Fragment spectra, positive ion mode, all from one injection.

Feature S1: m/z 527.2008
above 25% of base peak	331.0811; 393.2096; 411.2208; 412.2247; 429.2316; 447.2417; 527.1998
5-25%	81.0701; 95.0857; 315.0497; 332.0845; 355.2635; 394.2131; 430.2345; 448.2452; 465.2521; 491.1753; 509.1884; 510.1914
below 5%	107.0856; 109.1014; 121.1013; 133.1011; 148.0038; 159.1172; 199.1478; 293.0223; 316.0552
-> Neutral losses: H2O to 509.1884. Small ions: 95.0857 C7H11+, 81.0701 C6H9+. RT 222 s.

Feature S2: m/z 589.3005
above 25% of base peak	346.1915 [C22H24N3O+]; 348.2073 [C22H26N3O+]; 406.2121 [C24H28N3O3+]; 464.2180 [C26H30N3O5+]; 465.2241 [C26H31N3O5+•]; 589.3023 [C33H41N4O6+ precursor]
5-25%	299.1385 [C17H19N2O3+]; 301.1539 [C17H21N2O3+]; 333.1832; 347.1950; 349.2100; 392.1967 [C23H26N3O3+]; 405.2049 [C26H29O4+]; 407.2163; 421.2361; 422.2404; 447.2152 [C28H31O5+]; 466.2307 [C26H32N3O5+]
below 5%	121.0889; 211.1232; 297.1229; 300.1418; 334.1866; 362.2232; 393.2000; 448.2179; 467.2362
-> Likely formula C33H40N4O6 ([M+H]+, ion C33H41N4O6+). Class: Tetrapyrroles and derivatives. RT 223 s.
Ranked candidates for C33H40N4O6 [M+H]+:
CC=C1C(=CC2=NC(=Cc3[nH]c(CC4NC(=O)C(CC)=C4C)c(C)c3CCC(=O)O)C(CCC(=O)O)=C2C)NC(=O)C1C (in silico): 0.10
something else: 0.90

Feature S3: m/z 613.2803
above 25% of base peak	126.0221 [C2H8NO3S+]; 180.1021 [C10H14NO2+]; 337.2527; 462.2675 [C22H40NO9+]; 463.2710; 480.2775 [C22H42NO10+]
5-25%	86.0965 [C5H12N+]; 107.0854 [C8H11+]; 126.0550 [C6H8NO2+]; 159.1173 [C12H15+]; 181.1055; 199.1486 [C15H19+]; 204.0863; 208.0640 [C7H14NO4S+]; 209.1326; 213.1635 [C16H21+]; 227.1433 [C16H19O+]; 227.1790 [C17H23+]; 319.2429; 320.2458; 338.2559; 481.2815; 498.2885; 516.2969 [C26H46NO7S+]
below 5%	70.0656 [C4H8N+]; 84.0809 [C5H10N+]; 131.0856 [C10H11+]; 185.1329 [C14H17+]
-> Tentatively 3-Sulfocholyltaurine, CC(CCC(=O)NCCS(=O)(=O)O)C1CCC2C3C(O)CC4CC(OS(=O)(=O)O)CCC4(C)C3CC(O)C12C or a related isomer (C26H45NO10S2, [M+NH4]+). RT 217 s.
Ranked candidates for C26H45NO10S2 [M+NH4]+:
3-Sulfocholyltaurine, CC(CCC(=O)NCCS(=O)(=O)O)C1CCC2C3C(O)CC4CC(OS(=O)(=O)O)CCC4(C)C3CC(O)C12C: 0.28
CC(CCC(=O)NCCS(=O)(=O)O)C1CCC2C3C(OS(=O)(=O)O)CC4CC(O)CCC4(C)C3CC(O)C12C: 0.14
CC(CCC(=O)NCCS(=O)(=O)O)C1CCC2C3C(O)CC4CC(O)CCC4(C)C3CC(OS(=O)(=O)O)C12C (in silico): 0.03
something else: 0.55

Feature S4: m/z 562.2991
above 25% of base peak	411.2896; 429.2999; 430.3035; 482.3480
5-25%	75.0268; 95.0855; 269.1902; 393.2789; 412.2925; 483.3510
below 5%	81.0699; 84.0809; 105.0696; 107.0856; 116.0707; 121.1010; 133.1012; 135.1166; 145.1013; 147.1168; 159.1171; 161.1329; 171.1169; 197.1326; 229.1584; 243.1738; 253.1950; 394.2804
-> Best ion formula, uncertain: C27H48NO9S+. RT 226 s.

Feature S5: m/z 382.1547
above 25% of base peak	182.0496 [C6H8N5S+]; 194.0496 [C7H8N5S+]; 250.1120 [C11H16N5S+]; 382.1543 [C16H24N5O4S+ precursor]
5-25%	69.0703 [C5H9+]; 71.0495 [C4H7O+]; 81.0700 [C6H9+]; 93.0700 [C7H9+]; 95.0857 [C7H11+]; 107.0856 [C8H11+]; 109.1014 [C8H13+]; 119.0859 [C9H11+]; 133.1009; 137.0961 [C9H13O+]; 159.1174 [C12H15+]; 189.1275 [C13H17O+]; 231.1381; 251.1145; 255.1735; 273.1838; 277.1444; 283.1692; 301.1798; 319.1890; 329.1737; 347.1851
below 5%	72.0811 [C4H10N+]; 145.1014 [C11H13+]
-> [M+H]+ of C16H23N5O4S; best candidate, uncertain: CSc1nc(NCC=C(C)C)c2ncn(C3OC(CO)C(O)C3O)c2n1. Class: Purine nucleosides. RT 221 s.
Ranked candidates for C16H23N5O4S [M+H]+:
CSc1nc(NCC=C(C)C)c2ncn(C3OC(CO)C(O)C3O)c2n1: 0.69
something else: 0.31

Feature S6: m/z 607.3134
above 25% of base peak	166.0862 [C9H12NO2+]; 168.1013 [C9H14NO2+]; 180.1021 [C10H14NO2+]; 301.1533 [C17H21N2O3+]; 303.1688 [C17H23N2O3+]; 359.1579
5-25%	86.0965 [C5H12N+]; 95.0855 [C7H11+]; 118.0863 [C5H12NO2+]; 124.0757 [C7H10NO+]; 148.0757 [C9H10NO+]; 150.0914 [C9H12NO+]; 159.1159 [C12H15+]; 167.1180 [C9H15N2O+]; 273.1587 [C16H21N2O2+]; 287.1379 [C16H19N2O3+]; 289.1540 [C16H21N2O3+]; 291.1699 [C16H23N2O3+]; 299.1383 [C17H19N2O3+]; 302.1568; 304.1740; 305.1494 [C16H21N2O4+]; 339.1339 [C19H19N2O4+]; 343.1648 [C19H23N2O4+]; 346.1920 [C22H24N3O+]; 464.2177 [C26H30N3O5+]; 465.2238 [C26H31N3O5+•]; 589.2997 [C33H41N4O6+]
-> Likely formula C33H42N4O7 ([M+H]+, ion C33H43N4O7+). Class: Tetrapyrroles and derivatives. RT 227 s.

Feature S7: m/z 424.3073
above 25% of base peak	353.2479 [C24H33O2+]; 371.2584 [C24H35O3+]; 372.2618
5-25%	335.2370 [C24H31O+]; 354.2509; 389.2699 [C24H37O4+]
below 5%	81.0701; 95.0856 [C7H11+]; 101.0597; 107.0857 [C8H11+]; 119.0856; 121.1011; 133.1012; 145.1013 [C11H13+]; 147.1169; 157.1013; 159.1169 [C12H15+]; 197.1325; 211.1483; 225.1638; 227.1435; 229.1597; 245.1537; 255.1490; 259.1693; 317.2260; 336.2404; 424.3109 [C24H42NO5+ precursor]
-> Tentatively CC(CCC(=O)O)C1CCC2C3C(=O)C(O)C4CC(O)CCC4(C)C3CCC12C or a related isomer (C24H38O5, [M+NH4]+). Class: Steroids and steroid derivatives. This scan alone may not settle the call. RT 217 s.
Ranked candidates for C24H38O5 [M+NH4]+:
CC(CCC(=O)O)C1CCC2C3C(=O)C(O)C4CC(O)CCC4(C)C3CCC12C: 0.13
something else: 0.87

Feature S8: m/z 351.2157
above 25% of base peak	81.0701 [C6H9+]; 95.0856 [C7H11+]; 107.0855 [C8H11+]; 109.1012 [C8H13+]; 121.1011; 173.1322 [C13H17+]; 269.1895 [C19H25O+]; 279.2315 [C18H31O2+]; 287.1999 [C19H27O2+]; 333.2055 [C20H29O4+]; 351.2143 [C20H31O5+ precursor]
5-25%	67.0546 [C5H7+]; 93.0699 [C7H9+]; 119.0856 [C9H11+]; 123.1167 [C9H15+]; 133.1011; 135.1167 [C10H15+]; 145.1012 [C11H13+]; 147.1167 [C11H15+]; 159.1170 [C12H15+]; 185.1324 [C14H17+]; 241.1953 [C18H25+]; 261.2210 [C18H29O+]; 280.2351; 289.2152 [C19H29O2+]; 297.2418; 315.1948 [C20H27O3+]; 334.2415
-> Likely formula C20H30O5 ([M+H]+, ion C20H31O5+). This scan alone may not settle the call. RT 224 s.
Ranked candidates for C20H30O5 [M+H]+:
CC(C)C1(OO)C=C2C(=O)CC3C(C)(C(=O)O)CCCC3(C)C2CC1: 0.19
CC(C)C12CCC3(OO1)C(=CCC1C(C)(C(=O)O)CCCC13C)C2O: 0.05
CC1(C(=O)O)CCCC2(C)C1CCC1=CC3(C(C)(C)O)CCC12OO3: 0.03
CC(C)C12C=C3C(O)CC4C(C)(C(=O)O)CCCC4(C)C3(CC1)OO2: 0.03
something else: 0.70

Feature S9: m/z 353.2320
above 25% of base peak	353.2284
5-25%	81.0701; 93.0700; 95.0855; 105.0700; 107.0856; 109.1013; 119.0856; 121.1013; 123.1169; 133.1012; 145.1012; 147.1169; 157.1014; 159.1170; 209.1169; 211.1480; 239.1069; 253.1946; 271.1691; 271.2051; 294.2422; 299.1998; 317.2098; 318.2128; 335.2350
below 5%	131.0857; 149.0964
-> Neutral losses: 2 H2O to 317.2098, 3 H2O to 299.1998. Small ions: 159.1170 C12H15+, 157.1014 C12H13+, 149.0964 C10H13O+, 147.1169 C11H15+, 145.1012 C11H13+, 131.0857 C10H11+, 123.1169 C9H15+, 119.0856 C9H11+, 109.1013 C8H13+, 107.0856 C8H11+, 105.0700 C8H9+, 95.0855 C7H11+, 93.0700 C7H9+, 81.0701 C6H9+. RT 216 s.

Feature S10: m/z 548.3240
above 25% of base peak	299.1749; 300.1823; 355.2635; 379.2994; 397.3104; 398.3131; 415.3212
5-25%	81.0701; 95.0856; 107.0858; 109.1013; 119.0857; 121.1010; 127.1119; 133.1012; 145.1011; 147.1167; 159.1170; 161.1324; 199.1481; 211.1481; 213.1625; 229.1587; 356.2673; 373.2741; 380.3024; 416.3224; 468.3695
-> Best ion formula, uncertain: C27H50NO8S+. RT 220 s.

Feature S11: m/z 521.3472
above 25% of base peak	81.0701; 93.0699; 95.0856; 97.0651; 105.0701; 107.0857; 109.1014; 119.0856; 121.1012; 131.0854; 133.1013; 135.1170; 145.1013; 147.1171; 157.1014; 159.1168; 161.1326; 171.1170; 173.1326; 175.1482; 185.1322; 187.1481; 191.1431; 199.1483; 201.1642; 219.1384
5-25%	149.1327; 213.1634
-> Candidate ion formulas, none certain: C31H45N4O3+ (score 0.12, explains 100%). Small ions: 173.1326 C13H17+, 171.1170 C13H15+, 161.1326 C12H17+, 159.1168 C12H15+, 157.1014 C12H13+, 149.1327 C11H17+, 147.1171 C11H15+, 145.1013 C11H13+, 135.1170 C10H15+, 131.0854 C10H11+, 119.0856 C9H11+, 109.1014 C8H13+, 107.0857 C8H11+, 105.0701 C8H9+, 97.0651 C6H9O+, 95.0856 C7H11+, 93.0699 C7H9+, 81.0701 C6H9+. RT 217 s.

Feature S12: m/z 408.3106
above 25% of base peak	355.2635 [C24H35O2+]; 356.2667; 373.2739 [C24H37O3+]
5-25%	145.1012 [C11H13+]; 159.1169 [C12H15+]; 199.1481 [C15H19+]; 213.1638 [C16H21+]; 227.1795; 337.2521 [C24H33O+]; 374.2774
below 5%	81.0701 [C6H9+]; 95.0856 [C7H11+]; 105.0699 [C8H9+]; 107.0855 [C8H11+]; 119.0855 [C9H11+]; 121.1010; 131.0855; 133.1012; 147.1168; 161.1325; 209.1330; 215.1795; 241.1952; 245.1536; 247.1689; 261.1844; 313.2157 [C21H29O2+]; 319.2418
-> Tentatively 7alpha-hydroxy-3-oxo-5beta-cholan-24-oate, CC(CCC(=O)O)C1CCC2C3C(O)CC4CC(=O)CCC4(C)C3CCC12C or a related isomer (C24H38O4, [M+NH4]+). Class: Steroids and steroid derivatives. RT 222 s.
Ranked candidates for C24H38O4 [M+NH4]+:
Apocholic acid, CC(CCC(=O)O)C1CCC2=C3CCC4CC(O)CCC4(C)C3CC(O)C21C: 0.30
7alpha-hydroxy-3-oxo-5beta-cholan-24-oate, CC(CCC(=O)O)C1CCC2C3C(O)CC4CC(=O)CCC4(C)C3CCC12C: 0.12
something else: 0.58

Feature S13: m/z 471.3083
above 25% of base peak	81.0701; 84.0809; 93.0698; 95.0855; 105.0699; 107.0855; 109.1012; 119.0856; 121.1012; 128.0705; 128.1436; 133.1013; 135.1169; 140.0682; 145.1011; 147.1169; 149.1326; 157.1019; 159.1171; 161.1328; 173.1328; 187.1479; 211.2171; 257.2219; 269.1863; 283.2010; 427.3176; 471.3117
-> Neutral losses: CO2 to 427.3176. Small ions: 173.1328 C13H17+, 161.1328 C12H17+, 159.1171 C12H15+, 157.1019 C12H13+, 149.1326 C11H17+, 147.1169 C11H15+, 145.1011 C11H13+, 135.1169 C10H15+, 128.1436 C8H18N+, 119.0856 C9H11+, 109.1012 C8H13+, 107.0855 C8H11+, 105.0699 C8H9+, 95.0855 C7H11+, 93.0698 C7H9+, 84.0809 C5H10N+, 81.0701 C6H9+. RT 225 s.

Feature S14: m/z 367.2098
above 25% of base peak	287.2004 [C19H27O2+]; 367.2096 [C20H31O6+ precursor]
5-25%	81.0702 [C6H9+]; 95.0856 [C7H11+]; 107.0856 [C8H11+]; 109.1014 [C8H13+]; 133.1010; 137.0958 [C9H13O+]; 139.0754 [C8H11O2+]; 147.1164 [C11H15+]; 149.0962 [C10H13O+]; 159.1169 [C12H15+]; 167.1068 [C10H15O2+]; 171.1171 [C13H15+]; 215.1435 [C15H19O+]; 225.1615; 229.1586 [C16H21O+]; 247.1696 [C16H23O2+]; 257.1898 [C18H25O+]; 269.1896 [C19H25O+]; 285.1846 [C19H25O2+]; 287.1645 [C18H23O3+]; 293.1747 [C17H25O4+]; 297.2205; 303.1950 [C19H27O3+]; 331.1898 [C20H27O4+]; 333.2068; 349.1995 [C20H29O5+]
-> Likely formula C20H30O6 ([M+H]+, ion C20H31O6+). RT 216 s.

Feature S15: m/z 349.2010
above 25% of base peak	67.0546 [C5H7+]; 81.0701 [C6H9+]; 95.0856 [C7H11+]; 107.0857 [C8H11+]; 109.1013 [C8H13+]; 261.2212 [C18H29O+]; 267.1740 [C19H23O+]; 279.2315; 285.1842 [C19H25O2+]; 297.2415; 303.1949 [C19H27O3+]; 313.1793 [C20H25O3+]; 314.1832; 331.1902 [C20H27O4+]; 349.2001 [C20H29O5+ precursor]
5-25%	83.0857 [C6H11+]; 93.0701 [C7H9+]; 121.1012; 123.1168 [C9H15+]; 133.1012; 135.1169 [C10H15+]; 147.1168 [C11H15+]; 149.1327 [C11H17+]; 151.1119 [C10H15O+]; 159.1169 [C12H15+]; 195.1379 [C12H19O2+]; 257.1904 [C18H25O+]; 269.1899 [C19H25O+]
-> Likely formula C20H28O5 ([M+H]+, ion C20H29O5+). This scan alone may not settle the call. RT 225 s.
Ranked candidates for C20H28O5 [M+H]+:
Gibberellin A53, C=C1CC23CC1(O)CCC2C1(C)CCCC(C)(C(=O)O)C1C3C(=O)O: 0.19
Gibberellin A112, C=C1CC23CC1C(O)CC2C1(C)CCCC(C)(C(=O)O)C1C3C(=O)O: 0.06
Gibberellin A14, C=C1CC23CC1CCC2C1(C)CCC(O)C(C)(C(=O)O)C1C3C(=O)O: 0.04
something else: 0.71

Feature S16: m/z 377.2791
above 25% of base peak	67.0546 [C5H7+]; 72.0811 [C4H10N+]; 81.0701 [C6H9+]; 93.0701 [C7H9+]; 95.0857 [C7H11+]; 107.0855 [C8H11+]; 109.1014 [C8H13+]; 121.1012; 263.0909; 278.1145; 342.2432 [C22H32NO2+]; 358.2744; 359.2696 [C22H35N2O2+]; 360.2724; 377.2807 [C22H37N2O3+ precursor]
5-25%	69.0703 [C5H9+]; 79.0545 [C6H7+]; 109.0648 [C7H9O+]; 119.0854 [C9H11+]; 133.1010; 135.1169 [C10H15+]; 137.0599 [C8H9O2+]; 147.0806 [C10H11O+]; 151.0757 [C9H11O2+]; 159.1170 [C12H15+]; 243.1748 [C17H23O+]; 271.1689; 341.2492
-> Likely formula C22H36N2O3 ([M+H]+, ion C22H37N2O3+). This scan alone may not settle the call. RT 221 s.

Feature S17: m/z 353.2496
above 25% of base peak	81.0701 [C6H9+]; 93.0700 [C7H9+]; 95.0856 [C7H11+]; 105.0701 [C8H9+]; 107.0855 [C8H11+]; 109.1012 [C8H13+]; 119.0856 [C9H11+]; 121.1011; 123.1169 [C9H15+]; 125.0962 [C8H13O+]; 133.1013; 145.1012 [C11H13+]; 147.1169 [C11H15+]; 157.1013 [C12H13+]; 159.1176 [C12H15+]; 209.1170; 211.1480 [C16H19+]; 271.1710 [C18H23O2+]; 271.2034; 276.2312; 277.2160 [C18H29O2+]; 294.2420; 299.1997 [C20H27O2+]; 317.2088; 335.2355 [C24H31O+]
5-25%	197.1326 [C15H17+]; 253.1947 [C19H25+]; 334.2074
-> Best ion formula, uncertain: C24H33O2+. This scan alone may not settle the call. RT 219 s.

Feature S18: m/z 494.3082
above 25% of base peak	81.0700 [C6H9+]; 95.0856 [C7H11+]; 109.1013 [C8H13+]; 151.1119 [C10H15O+]; 182.0813 [C9H12NO3+]; 312.1953; 330.2064; 376.2121
5-25%	67.0547 [C5H7+]; 93.0700 [C7H9+]; 99.0806 [C6H11O+]; 107.0855 [C8H11+]; 119.0856 [C9H11+]; 121.1015; 133.1011; 134.0601 [C8H8NO+]; 135.1170 [C10H15+]; 136.0755 [C8H10NO+]; 159.1167 [C12H15+]; 161.1329 [C12H17+]; 163.1122 [C11H15O+]; 165.0548 [C9H9O3+]; 245.1543 [C16H21O2+]; 277.2162 [C18H29O2+]; 287.1647; 304.1920; 313.1791; 412.2849
-> Ion formula C25H45NNaO7+; adduct and structure open. This ion alone may not settle the call. RT 217 s.

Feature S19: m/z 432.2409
above 25% of base peak	81.0700 [C6H9+]; 95.0855 [C7H11+]; 109.1012 [C8H13+]; 146.0271 [C5H8NO2S+]; 228.1053 [C11H18NO2S+]; 293.2106 [C18H29O3+]; 414.2298 [C21H36NO5S+]; 432.2393 [C21H38NO6S+ precursor]
5-25%	67.0546 [C5H7+]; 93.0700 [C7H9+]; 100.0215 [C4H6NS+]; 105.0699 [C8H9+]; 107.0856 [C8H11+]; 118.0861 [C5H12NO2+]; 119.0845 [C9H11+]; 121.1012; 125.0963 [C8H13O+]; 133.1012; 135.1164 [C10H15+]; 147.1171 [C11H15+]; 159.1167 [C12H15+]; 173.1174 [C9H17O3+]; 216.1057 [C10H18NO2S+]; 226.0310; 271.2055 [C19H27O+]; 294.2137; 413.3056; 415.3214
-> Likely formula C21H37NO6S ([M+H]+, ion C21H38NO6S+). RT 219 s.

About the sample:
Organism: Mus musculus
Instrument: Q Exactive
Study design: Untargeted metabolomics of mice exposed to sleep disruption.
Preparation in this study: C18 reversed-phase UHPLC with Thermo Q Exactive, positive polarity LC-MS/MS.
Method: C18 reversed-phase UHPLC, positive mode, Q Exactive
Strain: C57BL/6N
Treatment: sleep disruption (group not specified)
Data set: ONR MouseStudy
Tags: Sleep disruption
Repository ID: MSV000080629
